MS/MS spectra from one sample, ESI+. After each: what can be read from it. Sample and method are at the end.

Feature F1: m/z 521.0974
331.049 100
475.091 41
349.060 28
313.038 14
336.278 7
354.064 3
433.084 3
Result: Neutral losses: CH2O2 to 475.091. Formula candidates: C29H17N2O8+, score 0.29; C22H27Cl2O10+, score 0.14. Observed at 302 s.

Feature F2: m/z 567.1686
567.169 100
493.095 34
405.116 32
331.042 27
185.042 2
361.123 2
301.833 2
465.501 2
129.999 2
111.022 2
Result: Best ion formula, uncertain: C24H32NaO14+. Observed at 306 s.
Fragment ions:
- 185.042: C6H10NaO5+
- 331.042: C14H12NaO8+
- 405.116: C18H22NaO9+
- 493.095: C20H22NaO13+ (C4H10O lost)
- 567.169: precursor

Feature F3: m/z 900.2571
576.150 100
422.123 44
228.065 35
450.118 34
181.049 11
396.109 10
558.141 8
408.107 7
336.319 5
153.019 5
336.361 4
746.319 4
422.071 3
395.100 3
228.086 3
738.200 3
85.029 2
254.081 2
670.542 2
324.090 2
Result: C42H46NO21+; most likely C42H45NO21 as [M+H]+. No structure assigned. Observed at 318 s.
Fragment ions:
- 153.019: C7H5O4+
- 181.049: C9H9O4+
- 228.065: C13H10NO3+
- 396.109: C21H18NO7+
- 408.107: C22H18NO7+
- 422.123: C23H20NO7+
- 450.118: C24H20NO8+
- 558.141: C30H24NO10+
- 576.150: C30H26NO11+

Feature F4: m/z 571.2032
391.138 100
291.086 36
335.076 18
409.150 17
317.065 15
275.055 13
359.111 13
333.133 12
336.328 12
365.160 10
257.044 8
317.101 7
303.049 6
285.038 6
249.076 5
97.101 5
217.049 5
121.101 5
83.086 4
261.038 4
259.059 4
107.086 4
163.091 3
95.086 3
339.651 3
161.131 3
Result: Best ion formula, uncertain: C26H35O14+. Observed at 335 s.
Fragment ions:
- 83.086: C6H11+
- 97.101: C7H13+
- 121.101: C9H13+
- 217.049: C12H9O4+
- 249.076: C13H13O5+
- 257.044: C14H9O5+
- 261.038: C13H9O6+
- 275.055: C14H11O6+
- 285.038: C15H9O6+
- 291.086: C15H15O6+
- 303.049: C15H11O7+
- 317.065: C16H13O7+
- 333.133: C18H21O6+
- 335.076: C16H15O8+
- 359.111: C19H19O7+
- 365.160: C19H25O7+
- 391.138: C20H23O8+
- 409.150: C20H25O9+

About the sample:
Species: Malus domestica
MS platform: Orbitrap Fusion
Sample: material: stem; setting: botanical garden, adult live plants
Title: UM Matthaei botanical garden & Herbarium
Keywords: Plant peptides
